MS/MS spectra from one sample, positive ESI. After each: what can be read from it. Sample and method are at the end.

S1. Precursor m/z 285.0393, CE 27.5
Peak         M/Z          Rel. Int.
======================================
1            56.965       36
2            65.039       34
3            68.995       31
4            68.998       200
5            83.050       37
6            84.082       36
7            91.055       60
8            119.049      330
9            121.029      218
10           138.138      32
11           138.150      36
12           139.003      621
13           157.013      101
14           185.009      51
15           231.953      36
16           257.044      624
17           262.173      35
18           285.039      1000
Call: Precursor loses CO to 257.044. Ion C15H9O6+, likely [M+H]+ of C15H8O6; structure open. Confidence 0.83.
Ranked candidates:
  O=C1C=C(O)c2c(oc(-c3ccc(O)cc3)cc2=O)C1=O as [M+H]+ (in silico) (0.16)
  Nortangeretin, O=c1cc(-c2ccc(O)cc2)oc2c(O)c(O)c(O)c(O)c12 as [M+H-H2O]+ (0.05)
  something else (0.79)

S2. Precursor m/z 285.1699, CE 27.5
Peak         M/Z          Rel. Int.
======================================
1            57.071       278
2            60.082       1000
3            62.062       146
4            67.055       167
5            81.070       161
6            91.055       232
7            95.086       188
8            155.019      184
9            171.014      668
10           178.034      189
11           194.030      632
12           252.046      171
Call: Small ions: 95.086 C7H11+, 81.070 C6H9+, 67.055 C5H7+.

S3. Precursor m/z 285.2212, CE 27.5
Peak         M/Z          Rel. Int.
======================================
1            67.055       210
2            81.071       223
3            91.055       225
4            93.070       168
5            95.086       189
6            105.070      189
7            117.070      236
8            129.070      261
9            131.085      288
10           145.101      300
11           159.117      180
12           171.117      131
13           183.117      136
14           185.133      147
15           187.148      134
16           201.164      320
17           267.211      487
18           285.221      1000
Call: Precursor loses H2O to 267.211. Fragment formulas: 267.211 C20H27+, 201.164 C15H21+, 145.101 C11H13+, 131.085 C10H11+, 129.070 C10H9+, 117.070 C9H9+. Tentatively the lipid FA 20:5 (C20H30O2, [M+H-H2O]+). Confidence 0.67.

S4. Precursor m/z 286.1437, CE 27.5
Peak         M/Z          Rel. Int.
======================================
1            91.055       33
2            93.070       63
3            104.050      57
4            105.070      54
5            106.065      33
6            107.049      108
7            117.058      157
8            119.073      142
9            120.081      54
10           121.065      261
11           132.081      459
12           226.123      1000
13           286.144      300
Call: Precursor loses C2H4O2 to 226.123. Fragments: 226.123 C15H16NO+, 132.081 C9H10N+, 121.065 C8H9O+, 107.049 C7H7O+, 104.050 C7H6N+, 93.070 C7H9+. [M+H]+ of C17H19NO3; best candidate, uncertain: 3-[N-(2-phenoxyethyl)anilino]propanoic acid, O=C(O)CCN(CCOc1ccccc1)c1ccccc1. Confidence 0.62.
Ranked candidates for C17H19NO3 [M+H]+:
  3-[N-(2-phenoxyethyl)anilino]propanoic acid, O=C(O)CCN(CCOc1ccccc1)c1ccccc1 (0.62)
  something else (0.38)

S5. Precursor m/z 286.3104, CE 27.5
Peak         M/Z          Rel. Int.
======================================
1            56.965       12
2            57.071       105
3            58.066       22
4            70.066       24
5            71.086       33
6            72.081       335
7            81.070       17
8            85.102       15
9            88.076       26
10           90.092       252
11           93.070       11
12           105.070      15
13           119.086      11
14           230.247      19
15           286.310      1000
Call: Ion C18H40NO+, likely [M]+ of C18H40NO; structure open. Likely class: Organonitrogen compounds. Confidence 0.83.
Ranked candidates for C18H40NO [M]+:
  2-hydroxyethyl-dimethyl-tetradecylazanium, CCCCCCCCCCCCCC[N+](C)(C)CCO (0.48)
  something else (0.52)

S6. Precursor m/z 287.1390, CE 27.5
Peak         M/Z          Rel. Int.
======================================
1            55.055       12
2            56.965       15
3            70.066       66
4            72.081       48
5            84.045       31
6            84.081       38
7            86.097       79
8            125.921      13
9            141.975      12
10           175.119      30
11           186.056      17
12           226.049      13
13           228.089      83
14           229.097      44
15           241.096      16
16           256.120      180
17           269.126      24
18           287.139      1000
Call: Fragment formulas: 86.097 C5H12N+, 84.081 C5H10N+, 72.081 C4H10N+, 70.066 C4H8N+. Ion C16H19N2O3+, likely [M+H]+ of C16H18N2O3; structure open. Confidence 0.72.

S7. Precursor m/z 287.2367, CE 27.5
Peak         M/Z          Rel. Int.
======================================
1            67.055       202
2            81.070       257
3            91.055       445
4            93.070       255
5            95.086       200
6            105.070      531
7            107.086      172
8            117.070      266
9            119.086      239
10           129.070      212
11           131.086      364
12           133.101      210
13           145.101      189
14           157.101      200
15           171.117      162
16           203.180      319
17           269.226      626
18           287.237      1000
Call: Precursor loses H2O to 269.226. Fragment formulas: 203.180 C15H23+, 131.086 C10H11+, 117.070 C9H9+, 105.070 C8H9+, 91.055 C7H7+, 81.070 C6H9+. Ion formula C20H31O+; adduct and structure open. Confidence 1.00.

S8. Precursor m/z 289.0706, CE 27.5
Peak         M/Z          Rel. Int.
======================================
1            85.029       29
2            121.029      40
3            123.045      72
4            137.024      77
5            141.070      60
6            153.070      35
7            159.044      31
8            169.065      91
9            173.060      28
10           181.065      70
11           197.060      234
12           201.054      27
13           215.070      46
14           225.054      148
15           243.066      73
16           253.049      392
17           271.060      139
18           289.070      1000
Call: Precursor loses H2O to 271.060, 2 H2O to 253.049, CH2O2 to 243.066, CH2O2 + H2O to 225.054. Main product ions: 225.054 C14H9O3+, 197.060 C13H9O2+. Ion C15H13O6+, likely [M+H]+ of C15H12O6; structure open. Confidence 0.91.
Ranked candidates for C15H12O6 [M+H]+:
  2-(3,4-dihydroxyphenyl)-8aH-chromene-3,5,7-triol, OC1=CC2OC(c3ccc(O)c(O)c3)=C(O)C=C2C(O)=C1 (0.06)
  Thunberginol D, O=C1OC(c2ccc(O)c(O)c2)Cc2cc(O)cc(O)c21 (0.04)
  something else (0.90)

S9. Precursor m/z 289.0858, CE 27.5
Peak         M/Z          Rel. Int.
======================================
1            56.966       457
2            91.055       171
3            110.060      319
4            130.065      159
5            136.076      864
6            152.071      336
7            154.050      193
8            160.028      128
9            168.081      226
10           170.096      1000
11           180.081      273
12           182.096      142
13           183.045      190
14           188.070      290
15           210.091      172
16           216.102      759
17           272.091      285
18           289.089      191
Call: Small ions: 170.096 C12H12N+, 154.050 C7H8NO3+, 152.071 C8H10NO2+, 136.076 C8H10NO+, 130.065 C9H8N+, 110.060 C6H8NO+, 91.055 C7H7+.

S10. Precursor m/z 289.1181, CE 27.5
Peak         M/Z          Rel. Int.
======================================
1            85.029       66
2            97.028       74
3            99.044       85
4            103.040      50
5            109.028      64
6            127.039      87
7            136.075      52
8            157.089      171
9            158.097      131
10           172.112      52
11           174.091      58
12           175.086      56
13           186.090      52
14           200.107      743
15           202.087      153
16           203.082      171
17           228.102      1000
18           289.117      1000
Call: Peaks explained: 228.102 C14H14NO2+, 203.082 C11H11N2O2+, 202.087 C12H12NO2+, 200.107 C13H14NO+. Ion C15H17N2O4+, likely [M+H]+ of C15H16N2O4; structure open. Confidence 0.79.

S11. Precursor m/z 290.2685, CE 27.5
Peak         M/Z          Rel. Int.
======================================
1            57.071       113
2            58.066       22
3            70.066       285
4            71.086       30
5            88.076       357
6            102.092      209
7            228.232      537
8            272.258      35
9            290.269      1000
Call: Peaks explained: 228.232 C14H30NO+, 102.092 C5H12NO+, 88.076 C4H10NO+, 70.066 C4H8N+. [M+H]+ of C16H35NO3; a weak lead is 2-[decyl-[2-(2-hydroxyethoxy)ethyl]amino]ethanol, CCCCCCCCCCN(CCO)CCOCCO or something close to it. Confidence 0.69.
Ranked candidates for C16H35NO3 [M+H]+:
  2-[decyl-[2-(2-hydroxyethoxy)ethyl]amino]ethanol, CCCCCCCCCCN(CCO)CCOCCO (0.69)
  something else (0.31)

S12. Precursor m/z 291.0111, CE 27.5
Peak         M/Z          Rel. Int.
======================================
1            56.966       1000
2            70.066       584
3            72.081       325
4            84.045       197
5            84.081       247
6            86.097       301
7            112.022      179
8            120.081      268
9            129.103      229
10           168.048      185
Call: Small ions: 86.097 C5H12N+, 84.081 C5H10N+, 84.045 C4H6NO+, 72.081 C4H10N+.

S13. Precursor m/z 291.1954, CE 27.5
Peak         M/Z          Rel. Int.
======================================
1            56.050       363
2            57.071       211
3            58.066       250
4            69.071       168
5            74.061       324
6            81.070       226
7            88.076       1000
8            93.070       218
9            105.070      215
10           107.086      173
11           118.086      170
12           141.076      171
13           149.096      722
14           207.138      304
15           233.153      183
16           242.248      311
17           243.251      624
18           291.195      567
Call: Fragments: 207.138 C13H19O2+, 149.096 C10H13O+, 93.070 C7H9+, 81.070 C6H9+. Ion formula probably C18H27O3+.

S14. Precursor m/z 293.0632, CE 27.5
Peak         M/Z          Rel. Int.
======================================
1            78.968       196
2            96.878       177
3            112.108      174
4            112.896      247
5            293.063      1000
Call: Likely inorganic or metal-containing ion. Confidence 0.65.

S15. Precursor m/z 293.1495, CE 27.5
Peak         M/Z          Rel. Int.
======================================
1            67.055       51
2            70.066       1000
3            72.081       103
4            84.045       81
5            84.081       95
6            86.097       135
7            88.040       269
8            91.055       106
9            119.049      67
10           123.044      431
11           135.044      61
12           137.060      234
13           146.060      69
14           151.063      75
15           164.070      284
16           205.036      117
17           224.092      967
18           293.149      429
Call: Peaks explained: 224.092 C11H14NO4+, 164.070 C9H10NO2+, 137.060 C8H9O2+, 123.044 C7H7O2+, 88.040 C3H6NO2+, 70.066 C4H8N+. Ion formula probably C15H21N2O4+. Confidence 0.70.

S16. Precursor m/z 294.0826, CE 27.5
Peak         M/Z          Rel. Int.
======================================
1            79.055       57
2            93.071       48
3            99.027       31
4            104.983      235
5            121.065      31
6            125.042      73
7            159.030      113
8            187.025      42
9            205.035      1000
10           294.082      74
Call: Fragment formulas: 205.035 C8H13O2S2+, 104.983 C3H5S2+. Ion formula probably C11H20NO4S2+. Confidence 0.81.

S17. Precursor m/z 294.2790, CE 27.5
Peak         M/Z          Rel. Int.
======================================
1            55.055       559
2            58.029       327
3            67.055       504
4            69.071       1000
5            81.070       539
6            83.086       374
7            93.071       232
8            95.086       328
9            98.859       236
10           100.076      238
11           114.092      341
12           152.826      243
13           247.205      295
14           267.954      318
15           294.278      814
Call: Fragments: 81.070 C6H9+, 69.071 C5H9+, 67.055 C5H7+, 55.055 C4H7+. Tentatively the lipid FA 18:2 amide of methylamine (C19H35NO, [M+H]+). Confidence 0.67.

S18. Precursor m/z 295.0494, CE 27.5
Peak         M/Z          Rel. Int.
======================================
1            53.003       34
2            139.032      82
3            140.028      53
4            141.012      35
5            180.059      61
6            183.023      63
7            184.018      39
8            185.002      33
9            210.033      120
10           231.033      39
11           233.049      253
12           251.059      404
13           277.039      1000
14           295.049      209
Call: Precursor loses H2O to 277.039, CO2 to 251.059. Fragments: 277.039 C11H9N4O3S+, 251.059 C10H11N4O2S+. Ion formula probably C11H11N4O4S+. Confidence 0.69.

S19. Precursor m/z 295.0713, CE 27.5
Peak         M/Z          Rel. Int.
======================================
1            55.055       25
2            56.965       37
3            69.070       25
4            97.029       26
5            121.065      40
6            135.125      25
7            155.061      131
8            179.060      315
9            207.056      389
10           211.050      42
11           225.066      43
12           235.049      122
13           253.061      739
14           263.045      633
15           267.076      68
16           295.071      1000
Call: Precursor loses CH4O to 263.045, C2H2O to 253.061. Main product ions: 253.061 C14H9N2O3+, 207.056 C13H7N2O+, 179.060 C12H7N2+, 155.061 C10H7N2+. Ion formula probably C16H11N2O4+. Confidence 0.90.

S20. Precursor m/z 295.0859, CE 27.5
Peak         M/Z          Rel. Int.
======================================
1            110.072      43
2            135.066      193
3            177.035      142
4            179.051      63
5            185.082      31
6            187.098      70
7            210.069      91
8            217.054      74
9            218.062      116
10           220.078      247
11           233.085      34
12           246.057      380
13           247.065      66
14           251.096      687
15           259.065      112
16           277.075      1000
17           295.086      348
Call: Precursor loses H2O to 277.075, 2 H2O to 259.065, CO2 to 251.096. Main product ions: 259.065 C12H11N4OS+, 251.096 C11H15N4OS+, 135.066 C6H7N4+. Ion C12H15N4O3S+, likely [M+H]+ of C12H14N4O3S; structure open. Confidence 0.91.

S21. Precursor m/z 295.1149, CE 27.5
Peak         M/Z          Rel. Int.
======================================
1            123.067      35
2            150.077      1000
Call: Ion formula probably C11H15N6O4+. Confidence 0.56.
Ranked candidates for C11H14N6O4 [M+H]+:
  CNc1ncnc2c1ncn2C1OC(C(=O)O)C(N)C1O (0.17)
  CC(O)C(NC(=O)N(C)c1ncnc2nc[nH]c12)C(=O)O (0.04)
  something else (0.79)

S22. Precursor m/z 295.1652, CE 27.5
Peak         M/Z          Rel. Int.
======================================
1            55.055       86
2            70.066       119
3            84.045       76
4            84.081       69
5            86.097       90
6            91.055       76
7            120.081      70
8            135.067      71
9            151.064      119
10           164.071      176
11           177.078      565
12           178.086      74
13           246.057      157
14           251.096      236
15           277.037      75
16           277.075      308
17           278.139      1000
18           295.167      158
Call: Precursor loses NH3 to 278.139. Main product ions: 278.139 C15H20NO4+, 164.071 C9H10NO2+, 86.097 C5H12N+, 84.045 C4H6NO+, 70.066 C4H8N+, 55.055 C4H7+. Ion C15H23N2O4+, likely [M+H]+ of C15H22N2O4; structure open. Confidence 0.70.

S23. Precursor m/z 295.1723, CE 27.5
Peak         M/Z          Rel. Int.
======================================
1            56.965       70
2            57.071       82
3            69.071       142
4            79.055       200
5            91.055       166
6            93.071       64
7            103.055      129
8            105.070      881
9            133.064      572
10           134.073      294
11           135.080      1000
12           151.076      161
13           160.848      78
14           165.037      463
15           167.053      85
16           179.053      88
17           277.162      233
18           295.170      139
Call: Precursor loses H2O to 277.162. Fragment formulas: 165.037 C9H9OS+, 135.080 C9H11O+, 133.064 C9H9O+, 105.070 C8H9+. Ion formula probably C17H27O2S+. Confidence 0.79.

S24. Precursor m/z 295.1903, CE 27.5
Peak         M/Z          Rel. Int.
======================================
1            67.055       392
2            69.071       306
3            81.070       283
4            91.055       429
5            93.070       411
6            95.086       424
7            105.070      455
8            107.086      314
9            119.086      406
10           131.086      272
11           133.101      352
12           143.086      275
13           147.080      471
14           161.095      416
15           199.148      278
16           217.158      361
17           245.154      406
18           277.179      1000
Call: Peaks explained: 147.080 C10H11O+, 105.070 C8H9+, 91.055 C7H7+. Ion formula C17H27O4+; adduct and structure open. Confidence 1.00.

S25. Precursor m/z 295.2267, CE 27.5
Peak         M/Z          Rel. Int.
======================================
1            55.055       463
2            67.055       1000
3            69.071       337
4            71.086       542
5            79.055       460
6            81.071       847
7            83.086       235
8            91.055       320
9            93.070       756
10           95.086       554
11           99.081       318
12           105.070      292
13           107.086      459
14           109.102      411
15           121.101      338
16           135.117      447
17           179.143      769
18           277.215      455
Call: Peaks explained: 179.143 C12H19O+, 81.071 C6H9+, 67.055 C5H7+. Tentatively the lipid FA 18:3;O (C18H30O3, [M+H]+). Confidence 0.53.

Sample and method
Source given for the study: Marchantia polymorpha
MS platform: Q Exactive
Study: Reference metabolome of Marchantia polymorpha, several tissues, redundant spectra removed
